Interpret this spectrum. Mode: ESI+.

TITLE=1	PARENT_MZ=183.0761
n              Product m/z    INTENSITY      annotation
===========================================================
1              61.0285        46             C2H5O2+ (C6H6N2O lost)
2              69.0337        999            C4H5O+ (C4H6N2O2 lost)
3              70.0364        64
4              73.0270        72             C3H5O2+ (C5H6N2O lost)
5              81.0342        90             C5H5O+ (C3H6N2O2 lost)
6              83.0487        174            C5H7O+ (C3H4N2O2 lost)
7              84.0528        80
8              85.0292        301            C4H5O2+ (C4H6N2O lost)
9              86.0970        47
10             87.0390        46
11             91.0542        128            C7H7+ (CH4N2O3 lost)
12             95.0504        39
13             99.0420        87
14             107.0499       47             C7H7O+ (CH4N2O2 lost)
15             111.0455       99             C6H7O2+ (C2H4N2O lost)
16             119.0527       94
17             123.0452       151            C7H7O2+ (CH4N2O lost)
18             136.0756       114
19             137.0786       44
20             157.0334       45
Annotation: Tentative composition C8H11N2O3+. The call may need more than this one scan. Confidence 0.59. Elutes at 0.9 min.

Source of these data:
Source: Eremophila youngii
Instrument: micrOTOF-Q II
Sample metadata: phylogenetic clade: h3; setting: eremean; material: leaf extract
Dataset: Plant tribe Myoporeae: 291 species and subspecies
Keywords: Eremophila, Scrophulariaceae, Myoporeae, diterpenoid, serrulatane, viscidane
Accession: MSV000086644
